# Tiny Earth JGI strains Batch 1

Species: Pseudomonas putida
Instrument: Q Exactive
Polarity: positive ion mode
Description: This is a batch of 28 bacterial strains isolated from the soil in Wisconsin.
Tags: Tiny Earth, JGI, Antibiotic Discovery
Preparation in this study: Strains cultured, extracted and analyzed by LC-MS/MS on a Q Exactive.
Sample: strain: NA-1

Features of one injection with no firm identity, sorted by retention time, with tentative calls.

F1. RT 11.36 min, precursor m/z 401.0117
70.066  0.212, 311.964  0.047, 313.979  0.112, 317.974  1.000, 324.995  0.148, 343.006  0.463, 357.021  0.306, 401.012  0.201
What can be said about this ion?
Losses from the precursor: CO2 to 357.021. Formula candidates: C14H13N2O8S2+, score 0.78. Top candidate: [M+H]+ of C14H12N2O8S2. Assuming C14H13N2O8S2+: peaks explained: 357.021 C13H13N2O6S2+, 343.006 C12H11N2O6S2+, 324.995 C12H9N2O5S2+, 317.974 C10H8NO7S2+, 313.979 C11H8NO6S2+, 311.964 C11H6NO6S2+, 70.066 C4H8N+. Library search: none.

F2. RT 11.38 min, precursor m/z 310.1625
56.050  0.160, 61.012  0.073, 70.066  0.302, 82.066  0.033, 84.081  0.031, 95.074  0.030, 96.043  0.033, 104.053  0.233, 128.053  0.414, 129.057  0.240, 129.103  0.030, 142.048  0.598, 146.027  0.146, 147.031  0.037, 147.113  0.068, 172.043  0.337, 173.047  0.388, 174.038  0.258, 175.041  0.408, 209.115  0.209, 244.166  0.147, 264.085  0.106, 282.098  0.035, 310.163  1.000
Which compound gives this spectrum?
Fragments with one fitting formula: 147.113 C6H15N2O2+, 129.103 C6H13N2O+, 84.081 C5H10N+, 82.066 C5H8N+, 70.066 C4H8N+. Commonly read as 70.066 (proline immonium), though other structures fit. Formula: undetermined. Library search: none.

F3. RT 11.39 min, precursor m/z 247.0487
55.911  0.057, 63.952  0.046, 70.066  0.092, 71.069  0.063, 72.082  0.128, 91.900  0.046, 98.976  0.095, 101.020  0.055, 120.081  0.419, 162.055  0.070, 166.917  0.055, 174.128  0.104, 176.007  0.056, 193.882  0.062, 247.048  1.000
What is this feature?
Ion formula C13H8N2NaO2+; adduct and structure open. This ion alone may not settle the call.

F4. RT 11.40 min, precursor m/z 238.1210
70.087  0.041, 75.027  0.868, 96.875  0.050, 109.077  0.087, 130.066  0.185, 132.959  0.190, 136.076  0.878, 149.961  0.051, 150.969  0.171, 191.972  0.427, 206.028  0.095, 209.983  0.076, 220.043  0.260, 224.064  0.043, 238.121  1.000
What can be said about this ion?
Fragments with one fitting formula: 136.076 C8H10NO+, 130.066 C9H8N+, 109.077 C6H9N2+. Commonly read as 136.076 (tyrosine immonium), 130.066 (indole methylene), though other structures fit. Formula: undetermined. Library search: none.

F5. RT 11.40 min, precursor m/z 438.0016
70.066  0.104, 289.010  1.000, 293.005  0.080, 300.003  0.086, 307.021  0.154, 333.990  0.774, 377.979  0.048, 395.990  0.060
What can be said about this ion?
Formula: undetermined. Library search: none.

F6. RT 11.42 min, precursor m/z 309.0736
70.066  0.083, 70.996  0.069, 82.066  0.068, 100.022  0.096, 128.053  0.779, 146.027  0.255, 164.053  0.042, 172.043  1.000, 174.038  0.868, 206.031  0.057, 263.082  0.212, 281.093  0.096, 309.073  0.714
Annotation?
Formula candidates: C14H17N2O2S2+, score 0.75. Top candidate: [M+H]+ of C14H16N2O2S2. Assuming C14H17N2O2S2+: main product ions: 206.031 C7H12NO2S2+, 174.038 C10H8NS+, 172.043 C7H10NO2S+, 164.053 C9H10NS+, 146.027 C5H8NO2S+, 128.053 C6H10NS+, 100.022 C4H6NS+, 82.066 C5H8N+, 70.996 C3H3S+, 70.066 C4H8N+. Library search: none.

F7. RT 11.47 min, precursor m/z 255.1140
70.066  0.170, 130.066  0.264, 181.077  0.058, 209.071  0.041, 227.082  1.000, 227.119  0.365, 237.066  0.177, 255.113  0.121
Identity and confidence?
Losses from the precursor: CO to 227.119, C2H4 to 227.082. Formula candidates: C15H15N2O2+, score 0.59. Top candidate: [M+H]+ of C15H14N2O2. Assuming C15H15N2O2+: fragment formulas: 227.119 C14H15N2O+, 227.082 C13H11N2O2+, 209.071 C13H9N2O+, 181.077 C12H9N2+, 130.066 C9H8N+, 70.066 C4H8N+. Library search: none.

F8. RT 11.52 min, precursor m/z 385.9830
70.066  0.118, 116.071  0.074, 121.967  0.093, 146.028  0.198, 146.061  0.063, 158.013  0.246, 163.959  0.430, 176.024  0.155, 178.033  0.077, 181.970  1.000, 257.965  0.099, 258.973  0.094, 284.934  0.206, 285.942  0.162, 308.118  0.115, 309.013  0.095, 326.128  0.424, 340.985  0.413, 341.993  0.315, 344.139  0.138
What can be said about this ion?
Reads as inorganic or metal-containing ion. Confidence 0.80.

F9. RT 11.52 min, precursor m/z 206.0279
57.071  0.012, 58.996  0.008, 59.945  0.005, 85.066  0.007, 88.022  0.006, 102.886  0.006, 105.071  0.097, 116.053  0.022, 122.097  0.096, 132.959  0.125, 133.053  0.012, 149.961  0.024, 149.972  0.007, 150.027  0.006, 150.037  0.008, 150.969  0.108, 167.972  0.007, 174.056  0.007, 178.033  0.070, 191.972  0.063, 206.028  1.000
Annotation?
Reads as inorganic or metal-containing ion. Confidence 0.80.

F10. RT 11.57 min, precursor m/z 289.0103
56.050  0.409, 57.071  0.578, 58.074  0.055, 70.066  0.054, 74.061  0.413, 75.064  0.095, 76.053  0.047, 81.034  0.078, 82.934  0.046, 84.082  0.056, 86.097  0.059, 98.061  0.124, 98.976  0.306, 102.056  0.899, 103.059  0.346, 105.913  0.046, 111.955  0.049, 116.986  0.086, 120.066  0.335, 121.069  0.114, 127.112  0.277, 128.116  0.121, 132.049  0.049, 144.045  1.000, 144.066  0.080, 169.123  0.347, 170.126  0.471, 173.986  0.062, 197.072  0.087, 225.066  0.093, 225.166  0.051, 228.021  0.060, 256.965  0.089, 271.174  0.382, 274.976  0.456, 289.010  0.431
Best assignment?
Fragments with one fitting formula: 86.097 C5H12N+, 84.082 C5H10N+, 81.034 C5H5O+, 74.061 C3H8NO+, 70.066 C4H8N+. Formula: undetermined. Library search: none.

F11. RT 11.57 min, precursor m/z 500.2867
70.066  0.771 <C4H8N+>, 86.097  0.134 <C5H12N+>, 116.071  0.180 <C5H10NO2+>, 229.156  0.159 <C11H21N2O3+>, 245.129  0.041 <C14H17N2O2+>, 263.138  0.130 <C12H17N5O2+•>, 330.217  0.070, 333.989  0.044, 348.190  0.048, 376.222  0.354, 473.275  1.000, 500.286  0.357 <C26H38N5O5+ precursor>
Annotation?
Best ion formula, uncertain: C26H38N5O5+. This ion alone may not settle the call. Confidence 0.65.

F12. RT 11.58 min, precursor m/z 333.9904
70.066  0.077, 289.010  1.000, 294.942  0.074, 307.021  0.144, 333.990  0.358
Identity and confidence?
Formula candidates: C15H13BrNOS+, score 0.19. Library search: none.

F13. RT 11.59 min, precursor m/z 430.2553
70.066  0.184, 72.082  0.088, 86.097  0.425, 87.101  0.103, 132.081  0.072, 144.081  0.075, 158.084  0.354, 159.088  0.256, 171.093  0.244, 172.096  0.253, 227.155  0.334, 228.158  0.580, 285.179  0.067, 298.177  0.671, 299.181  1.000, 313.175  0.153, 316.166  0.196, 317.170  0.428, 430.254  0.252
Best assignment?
Best ion formula, uncertain: C23H33N4O4+. What was isolated is the M+1 isotope of that ion. Confidence 0.71.

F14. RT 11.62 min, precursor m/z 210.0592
57.034  0.130 <C3H5O+>, 73.012  0.181 <C3H5S+>, 91.022  0.155 <C3H7OS+>, 120.045  0.158 <C7H6NO+ loss of C3H6OS>, 131.962  0.008, 133.966  0.012, 163.977  0.052, 183.092  0.009, 192.028  0.077, 192.037  0.011, 210.059  1.000 <C10H12NO2S+ precursor>
What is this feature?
[M+H]+ of C10H11NO2S; a weak lead is Aerugine, OCC1CSC(c2ccccc2O)=N1 or something close to it. Likely class: Phenols. Confidence 0.51.
Candidates for C10H11NO2S [M+H]+, with the chance of each: Aerugine, OCC1CSC(c2ccccc2O)=N1, p=0.22; none of these, p=0.78

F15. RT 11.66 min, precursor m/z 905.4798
70.066  0.587 <C4H8N+>, 83.956  0.050, 88.906  0.050, 90.093  0.051 <C4H12NO+>, 120.081  0.257 <C8H10N+>, 123.025  0.059, 199.109  0.326 <C9H15N2O3+>, 217.134  0.125 <C13H17N2O+>, 219.150  0.093 <C13H19N2O+>, 222.061  0.061, 227.103  0.402 <C10H15N2O4+>, 229.118  0.224, 245.129  0.211 <C14H17N2O2+>, 253.274  0.063, 259.283  0.058, 316.166  0.072 <C17H22N3O3+>, 344.182  1.000 <C15H26N3O6+>, 370.810  0.063, 441.155  0.078, 504.253  0.065, 562.305  0.093, 588.305  0.381 <C29H42N5O8+>, 649.370  0.067 <C30H49N8O8+>, 659.341  0.079, 705.453  0.075
Best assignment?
[M+H]+ of C46H64N8O11; a weak lead is CC(NC(=O)C(NC(=O)C(N)Cc1ccccc1)C(C)C)C(=O)N1CCCC1C(=O)NC(Cc1ccccc1)C(=O)N1CCCC1C(=O)NC(CCC(=O)O)C(=O)NC(C(=O)O)C(C)C or something close to it. Likely class: Carboxylic acids and derivatives. Confidence 0.52.
Candidates for C46H64N8O11 [M+H]+, with the chance of each: CC(NC(=O)C(NC(=O)C(N)Cc1ccccc1)C(C)C)C(=O)N1CCCC1C(=O)NC(Cc1ccccc1)C(=O)N1CCCC1C(=O)NC(CCC(=O)O)C(=O)NC(C(=O)O)C(C)C, p=0.38; none of these, p=0.62

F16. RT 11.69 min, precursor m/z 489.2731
70.066  1.000 <C4H8N+>, 86.097  0.246 <C5H12N+>, 116.071  0.178 <C5H10NO2+>, 120.081  0.082 <C8H10N+>, 136.076  0.478 <C8H10NO+>, 147.121  0.048, 183.150  0.195 <C10H19N2O+>, 211.145  0.387 <C11H19N2O2+>, 213.124  0.084 <C10H17N2O3+>, 229.155  0.060 <C11H21N2O3+>, 233.129  0.212 <C13H17N2O2+>, 244.131  0.050 <C10H18N3O4+>, 244.166  0.068 <C11H22N3O3+>, 245.169  0.043, 261.124  0.173 <C14H17N2O3+>, 279.134  0.219 <C14H19N2O4+>, 285.162  0.086 <C17H21N2O2+>, 293.793  0.040, 296.961  0.045, 374.208  0.093 <C20H28N3O4+>, 376.188  0.059 <C19H26N3O5+>, 441.028  0.046, 444.496  0.047, 463.467  0.060, 484.389  0.049, 489.273  0.229 <C25H37N4O6+ precursor>
Annotation?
[M+H]+ of C25H36N4O6; a weak lead is CC(C)CC(N)C(=O)N1CCCC1C(=O)NC(Cc1ccc(O)cc1)C(=O)N1CCCC1C(=O)O or something close to it. Likely class: Polypeptides. Confidence 0.65.
Candidates for C25H36N4O6 [M+H]+, with the chance of each: CC(C)CC(N)C(=O)N1CCCC1C(=O)NC(Cc1ccc(O)cc1)C(=O)N1CCCC1C(=O)O, p=0.65; CCC(C)C(N)C(=O)N1CCCC1C(=O)NC(Cc1ccc(O)cc1)C(=O)N1CCCC1C(=O)O (in silico), p=0.04; none of these, p=0.31
